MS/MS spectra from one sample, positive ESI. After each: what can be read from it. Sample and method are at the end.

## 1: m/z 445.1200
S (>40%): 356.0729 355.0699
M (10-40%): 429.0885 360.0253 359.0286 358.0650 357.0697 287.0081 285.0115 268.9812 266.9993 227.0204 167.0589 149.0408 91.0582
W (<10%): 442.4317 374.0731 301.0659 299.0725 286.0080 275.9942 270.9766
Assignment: Reads as siloxane background ion. It comes off at 7.6 min.

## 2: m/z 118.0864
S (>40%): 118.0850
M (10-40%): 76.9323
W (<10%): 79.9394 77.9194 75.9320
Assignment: Ion formula C5H12NO2+; adduct and structure open. It comes off at 7.8 min.

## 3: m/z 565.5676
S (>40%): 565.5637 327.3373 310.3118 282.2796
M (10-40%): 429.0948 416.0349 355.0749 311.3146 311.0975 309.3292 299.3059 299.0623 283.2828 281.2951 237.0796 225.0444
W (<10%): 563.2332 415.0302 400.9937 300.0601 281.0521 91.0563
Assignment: Best ion formula, uncertain: C36H73N2O2+. This spectrum alone may not be enough to confirm it. It comes off at 7.7 min.
Ranked candidates for C36H72N2O2 [M+H]+: N-[2-(hexadecanoylamino)ethyl]octadecanamide, CCCCCCCCCCCCCCCCCC(=O)NCCNC(=O)CCCCCCCCCCCCCCC: 0.24 | something else: 0.76
Fragment ions: m/z 281.2951 C18H37N2+ | m/z 282.2796 C18H36NO+ | m/z 299.3059 C18H39N2O+ | m/z 310.3118 C20H40NO+ | m/z 327.3373 C20H43N2O+ | m/z 565.5637 C36H73N2O2+ precursor

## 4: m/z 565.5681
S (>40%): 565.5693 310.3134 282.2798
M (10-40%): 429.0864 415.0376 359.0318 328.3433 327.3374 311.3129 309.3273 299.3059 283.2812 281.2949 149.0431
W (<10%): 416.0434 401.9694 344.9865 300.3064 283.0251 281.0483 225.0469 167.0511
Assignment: Best ion formula, uncertain: C36H73N2O2+. This spectrum alone may not be enough to confirm it. It comes off at 7.8 min.
Ranked candidates for C36H72N2O2 [M+H]+: N-[2-(hexadecanoylamino)ethyl]octadecanamide, CCCCCCCCCCCCCCCCCC(=O)NCCNC(=O)CCCCCCCCCCCCCCC: 0.10 | CCCCCCCCCCCCCCCC(=O)NCCN(CC)C(=O)CCCCCCCCCCCCCCC (in silico): 0.04 | something else: 0.86
Fragment ions: m/z 281.2949 C18H37N2+ | m/z 282.2798 C18H36NO+ | m/z 299.3059 C18H39N2O+ | m/z 309.3273 C20H41N2+ | m/z 327.3374 C20H43N2O+ | m/z 565.5693 C36H73N2O2+ precursor

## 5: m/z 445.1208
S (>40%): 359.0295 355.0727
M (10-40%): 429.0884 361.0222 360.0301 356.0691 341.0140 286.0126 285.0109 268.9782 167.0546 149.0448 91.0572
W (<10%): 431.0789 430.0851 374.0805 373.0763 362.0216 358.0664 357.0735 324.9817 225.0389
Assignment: Reads as siloxane background ion. It comes off at 7.7 min.

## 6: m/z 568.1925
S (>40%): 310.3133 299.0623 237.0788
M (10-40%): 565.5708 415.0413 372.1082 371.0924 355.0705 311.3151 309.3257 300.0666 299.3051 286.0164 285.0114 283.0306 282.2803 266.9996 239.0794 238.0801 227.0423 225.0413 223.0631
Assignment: Reads as siloxane background ion. A better scan would help confirm this. It comes off at 7.6 min.

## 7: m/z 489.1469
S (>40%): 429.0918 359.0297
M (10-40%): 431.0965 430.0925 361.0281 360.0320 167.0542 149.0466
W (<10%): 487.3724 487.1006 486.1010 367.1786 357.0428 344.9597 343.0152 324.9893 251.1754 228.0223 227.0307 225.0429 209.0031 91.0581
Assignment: Reads as siloxane background ion. It comes off at 7.8 min.

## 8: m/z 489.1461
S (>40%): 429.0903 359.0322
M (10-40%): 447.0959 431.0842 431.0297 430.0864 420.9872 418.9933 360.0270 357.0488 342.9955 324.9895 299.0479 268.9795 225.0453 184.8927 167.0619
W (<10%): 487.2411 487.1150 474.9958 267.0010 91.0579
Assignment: Reads as siloxane background ion. A better scan would help confirm this. It comes off at 7.8 min.

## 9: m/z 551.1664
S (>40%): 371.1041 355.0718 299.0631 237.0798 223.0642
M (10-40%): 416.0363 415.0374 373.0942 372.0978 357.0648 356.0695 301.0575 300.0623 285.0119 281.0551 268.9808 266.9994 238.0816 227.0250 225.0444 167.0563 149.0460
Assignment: Reads as siloxane background ion. It comes off at 7.6 min.

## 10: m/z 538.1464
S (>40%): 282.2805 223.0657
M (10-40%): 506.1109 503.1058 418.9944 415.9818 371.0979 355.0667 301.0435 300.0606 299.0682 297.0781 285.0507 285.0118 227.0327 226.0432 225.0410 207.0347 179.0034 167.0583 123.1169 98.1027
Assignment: Reads as siloxane background ion. A better scan would help confirm this. It comes off at 7.7 min.

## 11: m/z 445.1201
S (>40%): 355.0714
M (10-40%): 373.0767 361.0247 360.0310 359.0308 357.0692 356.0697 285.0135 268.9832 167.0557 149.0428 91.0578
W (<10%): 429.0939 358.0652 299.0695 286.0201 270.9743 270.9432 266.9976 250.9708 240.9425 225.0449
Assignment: Reads as siloxane background ion. It comes off at 7.6 min.

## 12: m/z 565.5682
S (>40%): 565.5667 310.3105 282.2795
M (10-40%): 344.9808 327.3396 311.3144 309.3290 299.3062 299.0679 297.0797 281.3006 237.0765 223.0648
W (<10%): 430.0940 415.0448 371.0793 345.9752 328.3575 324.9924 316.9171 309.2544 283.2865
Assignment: Best ion formula, uncertain: C36H73N2O2+. It comes off at 7.7 min.
Ranked candidates for C36H72N2O2 [M+H]+: N-[2-(hexadecanoylamino)ethyl]octadecanamide, CCCCCCCCCCCCCCCCCC(=O)NCCNC(=O)CCCCCCCCCCCCCCC: 0.37 | N-[4-(hexadecanoylamino)butyl]hexadecanamide, CCCCCCCCCCCCCCCC(=O)NCCCCNC(=O)CCCCCCCCCCCCCCC: 0.06 | something else: 0.57
Fragment ions: m/z 282.2795 C18H36NO+ | m/z 299.3062 C18H39N2O+ | m/z 310.3105 C20H40NO+ | m/z 328.3575 C21H46NO+ | m/z 565.5667 C36H73N2O2+ precursor

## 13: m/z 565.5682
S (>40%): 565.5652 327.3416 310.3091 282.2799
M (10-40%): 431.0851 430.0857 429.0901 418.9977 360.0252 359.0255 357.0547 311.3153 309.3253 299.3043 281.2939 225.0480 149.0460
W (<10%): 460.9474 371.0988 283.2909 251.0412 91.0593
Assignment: Best ion formula, uncertain: C36H73N2O2+. It comes off at 7.7 min.
Ranked candidates for C36H72N2O2 [M+H]+: N-[2-(hexadecanoylamino)ethyl]octadecanamide, CCCCCCCCCCCCCCCCCC(=O)NCCNC(=O)CCCCCCCCCCCCCCC: 0.38 | N-[4-(hexadecanoylamino)butyl]hexadecanamide, CCCCCCCCCCCCCCCC(=O)NCCCCNC(=O)CCCCCCCCCCCCCCC: 0.08 | something else: 0.54
Fragment ions: m/z 281.2939 C18H37N2+ | m/z 282.2799 C18H36NO+ | m/z 299.3043 C18H39N2O+ | m/z 309.3253 C20H41N2+ | m/z 310.3091 C20H40NO+ | m/z 565.5652 C36H73N2O2+ precursor

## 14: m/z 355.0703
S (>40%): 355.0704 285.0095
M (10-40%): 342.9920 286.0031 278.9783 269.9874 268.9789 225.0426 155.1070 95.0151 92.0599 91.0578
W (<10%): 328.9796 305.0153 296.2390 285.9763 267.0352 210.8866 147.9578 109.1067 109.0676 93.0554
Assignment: Reads as siloxane background ion. A better scan would help confirm this. It comes off at 7.6 min.

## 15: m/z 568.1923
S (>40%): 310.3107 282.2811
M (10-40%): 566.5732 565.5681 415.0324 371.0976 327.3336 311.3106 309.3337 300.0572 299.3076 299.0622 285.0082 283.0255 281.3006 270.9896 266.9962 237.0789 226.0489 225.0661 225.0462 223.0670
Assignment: Reads as siloxane background ion. A better scan would help confirm this. It comes off at 7.7 min.

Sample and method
Acquired on: maXis
Sample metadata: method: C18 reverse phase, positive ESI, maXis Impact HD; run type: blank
Project: HMP cultures full set
Accession: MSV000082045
